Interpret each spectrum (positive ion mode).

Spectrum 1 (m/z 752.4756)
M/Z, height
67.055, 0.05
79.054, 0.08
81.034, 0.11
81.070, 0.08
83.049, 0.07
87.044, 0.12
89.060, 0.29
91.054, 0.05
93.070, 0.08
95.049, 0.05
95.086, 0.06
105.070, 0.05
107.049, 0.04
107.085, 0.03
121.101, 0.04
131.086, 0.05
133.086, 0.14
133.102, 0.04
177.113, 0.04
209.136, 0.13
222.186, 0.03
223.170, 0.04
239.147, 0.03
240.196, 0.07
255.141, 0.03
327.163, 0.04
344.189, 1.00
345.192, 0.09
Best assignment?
Low-mass fragments fit 105.070 C8H9+, 95.086 C7H11+, 93.070 C7H9+, 91.054 C7H7+, 89.060 C4H9O2+, 87.044 C4H7O2+, 83.049 C5H7O+, 81.070 C6H9+, 81.034 C5H5O+, 79.054 C6H7+, 67.055 C5H7+. Possible markers: 89.060 (polyethylene glycol unit). RT 4.9 min.

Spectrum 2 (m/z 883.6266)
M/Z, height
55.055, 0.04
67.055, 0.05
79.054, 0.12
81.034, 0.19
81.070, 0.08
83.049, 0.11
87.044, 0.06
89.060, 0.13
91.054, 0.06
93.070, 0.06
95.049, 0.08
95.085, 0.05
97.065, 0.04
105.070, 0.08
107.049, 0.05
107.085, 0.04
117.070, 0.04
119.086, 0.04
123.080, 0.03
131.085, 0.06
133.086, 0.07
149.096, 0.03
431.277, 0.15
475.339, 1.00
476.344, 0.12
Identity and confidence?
Low-mass fragments fit 131.085 C10H11+, 105.070 C8H9+, 95.049 C6H7O+, 93.070 C7H9+, 91.054 C7H7+, 89.060 C4H9O2+, 87.044 C4H7O2+, 83.049 C5H7O+, 81.070 C6H9+, 81.034 C5H5O+, 79.054 C6H7+. RT 4.9 min.

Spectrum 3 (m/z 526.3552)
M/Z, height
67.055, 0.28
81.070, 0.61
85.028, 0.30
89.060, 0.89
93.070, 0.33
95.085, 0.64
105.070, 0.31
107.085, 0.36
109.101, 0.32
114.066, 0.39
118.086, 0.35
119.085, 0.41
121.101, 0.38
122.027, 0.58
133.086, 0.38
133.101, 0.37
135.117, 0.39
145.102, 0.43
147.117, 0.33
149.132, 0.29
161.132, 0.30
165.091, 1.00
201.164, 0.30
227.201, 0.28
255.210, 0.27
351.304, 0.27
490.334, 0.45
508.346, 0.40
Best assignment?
Ion C29H52NO5S+, likely [M+H]+ of C29H51NO5S; structure open. Class: Steroids and steroid derivatives. RT 5.0 min.
Annotated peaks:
- 67.055 = C5H7+
- 81.070 = C6H9+
- 85.028 = C4H5O2+
- 93.070 = C7H9+
- 95.085 = C7H11+
- 105.070 = C8H9+
- 107.085 = C8H11+
- 109.101 = C8H13+
- 118.086 = C5H12NO2+
- 119.085 = C9H11+
- 121.101 = C9H13+
- 122.027 = C3H8NO2S+
- 135.117 = C10H15+
- 145.102 = C11H13+
- 147.117 = C11H15+
- 149.132 = C11H17+
- 161.132 = C12H17+
- 165.091 = C10H13O2+
- 201.164 = C15H21+
- 227.201 = C14H27O2+
- 255.210 = C19H27+
- 351.304 = C26H39+
- 490.334 = C29H48NO3S+ loss of 2 H2O
- 508.346 = C29H50NO4S+ loss of H2O

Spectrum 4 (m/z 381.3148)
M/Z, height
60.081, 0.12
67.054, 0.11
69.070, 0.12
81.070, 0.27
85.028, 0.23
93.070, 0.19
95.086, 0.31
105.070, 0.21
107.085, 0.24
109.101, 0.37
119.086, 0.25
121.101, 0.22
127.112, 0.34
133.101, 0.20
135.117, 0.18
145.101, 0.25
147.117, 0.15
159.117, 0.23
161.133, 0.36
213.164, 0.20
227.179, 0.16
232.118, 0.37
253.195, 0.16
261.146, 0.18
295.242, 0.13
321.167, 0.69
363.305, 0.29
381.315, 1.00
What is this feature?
Composition C27H41O+; not identified further. May be an in-source fragment. RT 5.0 min.
Annotated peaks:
- 67.054 = C5H7+
- 69.070 = C5H9+
- 81.070 = C6H9+
- 93.070 = C7H9+
- 95.086 = C7H11+
- 105.070 = C8H9+
- 107.085 = C8H11+
- 109.101 = C8H13+
- 119.086 = C9H11+
- 121.101 = C9H13+
- 127.112 = C8H15O+
- 135.117 = C10H15+
- 145.101 = C11H13+
- 147.117 = C11H15+
- 159.117 = C12H15+
- 161.133 = C12H17+
- 213.164 = C16H21+
- 227.179 = C17H23+
- 253.195 = C19H25+
- 295.242 = C22H31+ loss of C5H10O
- 363.305 = C27H39+ loss of H2O
- 381.315 = precursor

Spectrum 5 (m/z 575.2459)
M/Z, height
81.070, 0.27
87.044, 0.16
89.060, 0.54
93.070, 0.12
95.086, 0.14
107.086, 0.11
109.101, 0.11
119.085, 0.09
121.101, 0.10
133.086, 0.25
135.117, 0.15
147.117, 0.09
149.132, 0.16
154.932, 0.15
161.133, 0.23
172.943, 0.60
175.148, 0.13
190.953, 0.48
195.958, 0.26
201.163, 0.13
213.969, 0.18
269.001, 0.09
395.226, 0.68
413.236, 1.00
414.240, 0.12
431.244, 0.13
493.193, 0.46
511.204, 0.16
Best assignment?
Low-mass fragments fit 161.133 C12H17+, 149.132 C11H17+, 147.117 C11H15+, 135.117 C10H15+, 121.101 C9H13+, 119.085 C9H11+, 109.101 C8H13+, 107.086 C8H11+, 95.086 C7H11+, 93.070 C7H9+, 89.060 C4H9O2+, 87.044 C4H7O2+, 81.070 C6H9+. Possible markers: 89.060 (polyethylene glycol unit). RT 5.0 min.

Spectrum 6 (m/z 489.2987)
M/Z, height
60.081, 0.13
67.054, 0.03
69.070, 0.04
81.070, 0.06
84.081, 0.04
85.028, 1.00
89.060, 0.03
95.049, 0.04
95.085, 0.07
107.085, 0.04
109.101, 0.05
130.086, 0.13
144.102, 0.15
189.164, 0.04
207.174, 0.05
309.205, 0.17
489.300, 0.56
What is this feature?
Tentative formulas, best first: C24H45N2O6S+ (100% of fragment height). Low-mass fragments fit 144.102 C7H14NO2+, 130.086 C6H12NO2+, 95.085 C7H11+, 85.028 C4H5O2+, 81.070 C6H9+, 60.081 C3H10N+. Possible markers: 85.028 (the acylcarnitine marker). RT 5.0 min.

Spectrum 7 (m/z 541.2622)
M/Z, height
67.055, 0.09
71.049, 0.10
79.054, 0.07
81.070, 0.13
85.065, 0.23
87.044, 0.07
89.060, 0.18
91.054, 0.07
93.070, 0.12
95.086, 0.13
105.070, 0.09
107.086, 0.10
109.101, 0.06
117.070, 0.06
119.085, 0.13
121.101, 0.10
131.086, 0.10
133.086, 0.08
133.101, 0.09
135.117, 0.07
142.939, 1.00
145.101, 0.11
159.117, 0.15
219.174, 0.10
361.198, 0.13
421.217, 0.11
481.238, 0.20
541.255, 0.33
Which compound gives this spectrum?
Best ion formula, uncertain: C27H41O11+. A better scan would help confirm this. RT 5.0 min.
Annotated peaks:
- 67.055 = C5H7+
- 71.049 = C4H7O+
- 79.054 = C6H7+
- 81.070 = C6H9+
- 85.065 = C5H9O+
- 87.044 = C4H7O2+
- 89.060 = C4H9O2+
- 91.054 = C7H7+
- 93.070 = C7H9+
- 95.086 = C7H11+
- 105.070 = C8H9+
- 107.086 = C8H11+
- 109.101 = C8H13+
- 117.070 = C9H9+
- 119.085 = C9H11+
- 121.101 = C9H13+
- 131.086 = C10H11+
- 135.117 = C10H15+
- 145.101 = C11H13+
- 159.117 = C12H15+
- 219.174 = C15H23O+

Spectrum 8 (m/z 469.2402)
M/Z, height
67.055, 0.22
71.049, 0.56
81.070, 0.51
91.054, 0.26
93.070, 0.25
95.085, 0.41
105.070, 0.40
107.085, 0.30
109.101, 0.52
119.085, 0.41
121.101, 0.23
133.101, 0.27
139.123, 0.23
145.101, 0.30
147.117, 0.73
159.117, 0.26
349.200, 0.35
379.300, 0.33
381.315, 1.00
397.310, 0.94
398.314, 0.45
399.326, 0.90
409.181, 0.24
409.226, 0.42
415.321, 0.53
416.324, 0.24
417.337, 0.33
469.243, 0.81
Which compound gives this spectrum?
Best ion formula, uncertain: C22H38NaO9+. Another ion of the same compound would help confirm this. RT 5.0 min.
Annotated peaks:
- 67.055 = C5H7+
- 71.049 = C4H7O+
- 81.070 = C6H9+
- 91.054 = C7H7+
- 93.070 = C7H9+
- 95.085 = C7H11+
- 105.070 = C8H9+
- 107.085 = C8H11+
- 109.101 = C8H13+
- 119.085 = C9H11+
- 121.101 = C9H13+
- 145.101 = C11H13+
- 147.117 = C11H15+
- 159.117 = C12H15+
- 469.243 = precursor

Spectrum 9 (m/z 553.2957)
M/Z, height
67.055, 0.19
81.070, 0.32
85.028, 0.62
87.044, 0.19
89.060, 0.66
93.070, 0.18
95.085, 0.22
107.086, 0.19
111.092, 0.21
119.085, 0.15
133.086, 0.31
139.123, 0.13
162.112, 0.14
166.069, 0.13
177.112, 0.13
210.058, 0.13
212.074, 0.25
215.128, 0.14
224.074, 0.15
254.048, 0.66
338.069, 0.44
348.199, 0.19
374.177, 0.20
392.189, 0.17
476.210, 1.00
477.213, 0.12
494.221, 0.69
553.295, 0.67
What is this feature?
Losses from the precursor: C3H9N to 494.221. Low-mass fragments fit 162.112 C7H16NO3+, 139.123 C8H15N2+, 119.085 C9H11+, 111.092 C6H11N2+, 107.086 C8H11+, 95.085 C7H11+, 93.070 C7H9+, 89.060 C4H9O2+, 87.044 C4H7O2+, 85.028 C4H5O2+, 81.070 C6H9+, 67.055 C5H7+. Possible markers: 89.060 (polyethylene glycol unit). RT 5.0 min.

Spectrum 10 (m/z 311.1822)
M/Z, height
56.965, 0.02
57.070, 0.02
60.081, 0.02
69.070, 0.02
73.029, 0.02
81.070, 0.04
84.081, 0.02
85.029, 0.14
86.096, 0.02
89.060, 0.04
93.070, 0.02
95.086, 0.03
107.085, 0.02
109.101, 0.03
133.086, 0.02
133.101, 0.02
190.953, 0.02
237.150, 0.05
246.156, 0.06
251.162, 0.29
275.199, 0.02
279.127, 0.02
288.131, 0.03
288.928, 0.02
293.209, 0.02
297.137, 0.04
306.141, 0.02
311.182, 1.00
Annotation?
Ion C15H28NaO5+, likely [M+Na]+ of C15H28O5; structure open. A better scan would help confirm this. RT 5.0 min.
Annotated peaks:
- 57.070 = C4H9+
- 69.070 = C5H9+
- 73.029 = C3H5O2+
- 81.070 = C6H9+
- 85.029 = C4H5O2+
- 89.060 = C4H9O2+
- 93.070 = C7H9+
- 95.086 = C7H11+
- 107.085 = C8H11+
- 109.101 = C8H13+
- 251.162 = C13H24NaO3+ loss of C2H4O2
- 311.182 = precursor

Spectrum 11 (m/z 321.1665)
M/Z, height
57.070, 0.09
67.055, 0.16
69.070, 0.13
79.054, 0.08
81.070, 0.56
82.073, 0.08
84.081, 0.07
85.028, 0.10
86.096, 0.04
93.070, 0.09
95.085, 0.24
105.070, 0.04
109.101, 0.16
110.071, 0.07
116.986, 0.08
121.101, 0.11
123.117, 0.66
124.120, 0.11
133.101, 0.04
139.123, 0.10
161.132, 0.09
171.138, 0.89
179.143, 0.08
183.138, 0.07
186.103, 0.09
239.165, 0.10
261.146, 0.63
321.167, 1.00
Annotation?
Ion C16H26NaO5+, likely [M+Na]+ of C16H26O5; structure open. RT 5.0 min.
Annotated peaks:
- 57.070 = C4H9+
- 67.055 = C5H7+
- 69.070 = C5H9+
- 79.054 = C6H7+
- 81.070 = C6H9+
- 85.028 = C4H5O2+
- 93.070 = C7H9+
- 95.085 = C7H11+
- 105.070 = C8H9+
- 109.101 = C8H13+
- 121.101 = C9H13+
- 123.117 = C9H15+
- 161.132 = C12H17+
- 171.138 = C10H19O2+
- 179.143 = C12H19O+
- 183.138 = C11H19O2+
- 186.103 = C13H14O+•
- 261.146 = C14H22NaO3+ loss of C2H4O2
- 321.167 = precursor

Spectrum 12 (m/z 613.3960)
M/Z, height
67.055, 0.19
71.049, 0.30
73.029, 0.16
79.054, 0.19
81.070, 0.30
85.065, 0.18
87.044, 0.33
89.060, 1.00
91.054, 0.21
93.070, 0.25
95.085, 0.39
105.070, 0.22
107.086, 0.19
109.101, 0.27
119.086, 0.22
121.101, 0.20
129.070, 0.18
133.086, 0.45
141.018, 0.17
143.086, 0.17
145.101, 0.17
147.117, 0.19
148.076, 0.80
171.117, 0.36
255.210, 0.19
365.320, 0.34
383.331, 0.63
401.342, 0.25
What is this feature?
Ion C33H57O10+, likely [M+H]+ of C33H56O10; structure open. A better scan would help confirm this. RT 5.0 min.
Structure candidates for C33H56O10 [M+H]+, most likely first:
- cholestane-3,7,12,25-tetrol-3-glucuronide, CC(CCCC(C)(C)O)C1CCC2C3C(O)CC4CC(OC5OC(C(=O)O)C(O)C(O)C5O)CCC4(C)C3CC(O)C12C, p=20%
- none of these, p=80%
Annotated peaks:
- 67.055 = C5H7+
- 71.049 = C4H7O+
- 73.029 = C3H5O2+
- 79.054 = C6H7+
- 81.070 = C6H9+
- 85.065 = C5H9O+
- 87.044 = C4H7O2+
- 89.060 = C4H9O2+
- 91.054 = C7H7+
- 93.070 = C7H9+
- 95.085 = C7H11+
- 105.070 = C8H9+
- 107.086 = C8H11+
- 109.101 = C8H13+
- 119.086 = C9H11+
- 121.101 = C9H13+
- 129.070 = C10H9+
- 141.018 = C6H5O4+
- 143.086 = C11H11+
- 145.101 = C11H13+
- 147.117 = C11H15+
- 171.117 = C13H15+
- 255.210 = C19H27+
- 383.331 = C27H43O+
- 401.342 = C27H45O2+

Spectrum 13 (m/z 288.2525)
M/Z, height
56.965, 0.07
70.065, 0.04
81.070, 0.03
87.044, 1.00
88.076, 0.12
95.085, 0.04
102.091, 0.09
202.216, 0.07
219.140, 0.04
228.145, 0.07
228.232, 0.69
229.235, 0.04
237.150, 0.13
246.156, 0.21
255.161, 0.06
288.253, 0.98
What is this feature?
Ion C16H34NO3+, likely [M+H]+ of C16H33NO3; structure open. RT 5.0 min.
Structure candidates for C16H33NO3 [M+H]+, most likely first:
- CCCCCCCCCCN(CCO)CCOC(C)=O (in silico), p=20%
- none of these, p=80%
Annotated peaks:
- 70.065 = C4H8N+
- 87.044 = C4H7O2+
- 88.076 = C4H10NO+
- 102.091 = C5H12NO+
- 202.216 = C12H28NO+ loss of C4H6O2
- 228.232 = C14H30NO+ loss of C2H4O2
- 288.253 = precursor

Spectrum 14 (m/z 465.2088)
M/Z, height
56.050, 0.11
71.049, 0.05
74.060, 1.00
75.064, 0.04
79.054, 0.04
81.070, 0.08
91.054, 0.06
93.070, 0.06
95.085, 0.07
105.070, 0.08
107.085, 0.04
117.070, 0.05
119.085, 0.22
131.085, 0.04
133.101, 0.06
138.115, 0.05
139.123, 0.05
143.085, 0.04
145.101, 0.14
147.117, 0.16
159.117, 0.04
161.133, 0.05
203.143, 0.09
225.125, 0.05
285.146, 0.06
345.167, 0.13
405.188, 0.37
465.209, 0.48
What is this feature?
Ion C22H34NaO9+, likely [M+Na]+ of C22H34O9; structure open. RT 5.0 min.

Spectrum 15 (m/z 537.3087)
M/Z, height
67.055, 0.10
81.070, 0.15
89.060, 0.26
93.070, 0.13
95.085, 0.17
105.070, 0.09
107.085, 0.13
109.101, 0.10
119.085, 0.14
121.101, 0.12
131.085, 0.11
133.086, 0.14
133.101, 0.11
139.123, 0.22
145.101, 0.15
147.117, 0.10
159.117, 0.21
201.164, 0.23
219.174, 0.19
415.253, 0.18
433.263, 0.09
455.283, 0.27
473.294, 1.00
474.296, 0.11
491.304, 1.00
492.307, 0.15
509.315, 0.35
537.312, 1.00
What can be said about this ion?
Losses from the precursor: CO to 509.315, CH2O2 to 491.304, CH2O2 + H2O to 473.294. Low-mass fragments fit 159.117 C12H15+, 147.117 C11H15+, 145.101 C11H13+, 139.123 C8H15N2+, 131.085 C10H11+, 121.101 C9H13+, 119.085 C9H11+, 109.101 C8H13+, 107.085 C8H11+, 105.070 C8H9+, 95.085 C7H11+, 93.070 C7H9+, 89.060 C4H9O2+, 81.070 C6H9+, 67.055 C5H7+. Possible markers: 89.060 (polyethylene glycol unit). RT 5.0 min.

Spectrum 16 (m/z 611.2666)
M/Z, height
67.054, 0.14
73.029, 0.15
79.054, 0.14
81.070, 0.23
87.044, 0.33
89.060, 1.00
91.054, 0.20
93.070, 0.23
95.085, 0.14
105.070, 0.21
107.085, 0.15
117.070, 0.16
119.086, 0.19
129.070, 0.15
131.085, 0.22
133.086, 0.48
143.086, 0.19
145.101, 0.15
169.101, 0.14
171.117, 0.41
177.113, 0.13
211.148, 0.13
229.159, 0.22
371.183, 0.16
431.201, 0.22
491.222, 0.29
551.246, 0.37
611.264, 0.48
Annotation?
Best ion formula, uncertain: C28H44NaO13+. RT 5.1 min.
Annotated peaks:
- 67.054 = C5H7+
- 73.029 = C3H5O2+
- 79.054 = C6H7+
- 81.070 = C6H9+
- 87.044 = C4H7O2+
- 89.060 = C4H9O2+
- 91.054 = C7H7+
- 93.070 = C7H9+
- 95.085 = C7H11+
- 105.070 = C8H9+
- 107.085 = C8H11+
- 117.070 = C9H9+
- 119.086 = C9H11+
- 129.070 = C10H9+
- 131.085 = C10H11+
- 143.086 = C11H11+
- 145.101 = C11H13+
- 169.101 = C13H13+
- 171.117 = C13H15+
- 177.113 = C8H17O4+
- 211.148 = C16H19+
- 229.159 = C16H21O+
- 371.183 = C20H28NaO5+
- 491.222 = C24H36NaO9+
- 551.246 = C26H40NaO11+ loss of C2H4O2
- 611.264 = precursor

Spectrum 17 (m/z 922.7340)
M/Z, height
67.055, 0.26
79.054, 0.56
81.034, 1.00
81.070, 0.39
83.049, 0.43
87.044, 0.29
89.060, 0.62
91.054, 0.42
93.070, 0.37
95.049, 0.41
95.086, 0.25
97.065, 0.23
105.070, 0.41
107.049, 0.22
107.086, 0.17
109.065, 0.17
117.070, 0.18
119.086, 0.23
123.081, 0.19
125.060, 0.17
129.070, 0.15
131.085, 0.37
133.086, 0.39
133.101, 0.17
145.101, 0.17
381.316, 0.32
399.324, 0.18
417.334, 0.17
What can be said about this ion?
Tentatively 5beta-cholestane-3alpha,7alpha,12alpha,24,26-pentol, CC(CO)C(O)CCC(C)C1CCC2C3C(O)CC4CC(O)CCC4(C)C3CC(O)C12C or a related isomer (C27H48O5, [2M+NH4]+). Class: Steroids and steroid derivatives. Another ion of the same compound would help confirm this. RT 5.1 min.
Annotated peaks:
- 67.055 = C5H7+
- 79.054 = C6H7+
- 81.034 = C5H5O+
- 81.070 = C6H9+
- 83.049 = C5H7O+
- 87.044 = C4H7O2+
- 91.054 = C7H7+
- 93.070 = C7H9+
- 95.049 = C6H7O+
- 95.086 = C7H11+
- 97.065 = C6H9O+
- 105.070 = C8H9+
- 107.049 = C7H7O+
- 107.086 = C8H11+
- 109.065 = C7H9O+
- 117.070 = C9H9+
- 119.086 = C9H11+
- 123.081 = C8H11O+
- 125.060 = C7H9O2+
- 129.070 = C10H9+
- 131.085 = C10H11+
- 145.101 = C11H13+
- 381.316 = C27H41O+
- 399.324 = C27H43O2+
- 417.334 = C27H45O3+

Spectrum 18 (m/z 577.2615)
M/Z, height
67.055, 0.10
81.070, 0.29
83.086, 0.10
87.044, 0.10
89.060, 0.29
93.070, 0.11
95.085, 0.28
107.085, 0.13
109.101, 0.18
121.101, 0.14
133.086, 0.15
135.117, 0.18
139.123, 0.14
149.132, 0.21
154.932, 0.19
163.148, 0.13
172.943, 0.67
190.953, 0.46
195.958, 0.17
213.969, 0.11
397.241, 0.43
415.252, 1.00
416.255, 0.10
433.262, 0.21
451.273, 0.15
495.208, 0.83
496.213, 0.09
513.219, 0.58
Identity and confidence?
Best ion formula, uncertain: C26H37N6O9+. This spectrum alone may not be enough to confirm it. RT 5.1 min.
Annotated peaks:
- 67.055 = C5H7+
- 81.070 = C6H9+
- 83.086 = C6H11+
- 87.044 = C4H7O2+
- 89.060 = C4H9O2+
- 93.070 = C7H9+
- 95.085 = C7H11+
- 107.085 = C8H11+
- 109.101 = C8H13+
- 121.101 = C9H13+
- 135.117 = C10H15+
- 139.123 = C8H15N2+
- 149.132 = C11H17+
- 163.148 = C12H19+
- 495.208 = C22H31N4O9+ loss of C4H6N2
- 513.219 = C25H31N5O7+•

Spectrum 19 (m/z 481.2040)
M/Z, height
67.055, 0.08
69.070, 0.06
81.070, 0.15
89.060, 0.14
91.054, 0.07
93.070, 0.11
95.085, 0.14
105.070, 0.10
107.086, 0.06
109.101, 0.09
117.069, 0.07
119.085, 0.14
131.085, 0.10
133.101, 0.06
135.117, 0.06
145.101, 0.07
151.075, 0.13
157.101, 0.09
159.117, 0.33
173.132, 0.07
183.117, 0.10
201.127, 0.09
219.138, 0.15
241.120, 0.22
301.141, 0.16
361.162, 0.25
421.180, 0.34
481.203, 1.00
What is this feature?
Ion C22H34NaO10+, likely [M+Na]+ of C22H34O10; structure open. RT 5.1 min.
Annotated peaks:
- 67.055 = C5H7+
- 69.070 = C5H9+
- 81.070 = C6H9+
- 89.060 = C4H9O2+
- 91.054 = C7H7+
- 93.070 = C7H9+
- 95.085 = C7H11+
- 105.070 = C8H9+
- 107.086 = C8H11+
- 109.101 = C8H13+
- 117.069 = C9H9+
- 119.085 = C9H11+
- 131.085 = C10H11+
- 135.117 = C10H15+
- 145.101 = C11H13+
- 151.075 = C9H11O2+
- 157.101 = C12H13+
- 159.117 = C12H15+
- 173.132 = C13H17+
- 183.117 = C14H15+
- 201.127 = C14H17O+
- 219.138 = C14H19O2+
- 241.120 = C14H18NaO2+
- 301.141 = C16H22NaO4+
- 361.162 = C18H26NaO6+
- 481.203 = precursor

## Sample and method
Organism or sample type: Homo sapiens
Mass spectrometer: Q Exactive
Study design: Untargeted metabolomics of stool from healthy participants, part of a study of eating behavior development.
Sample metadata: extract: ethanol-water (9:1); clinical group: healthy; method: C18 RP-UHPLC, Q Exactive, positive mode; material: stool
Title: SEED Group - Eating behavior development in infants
Keywords: Metabolomics
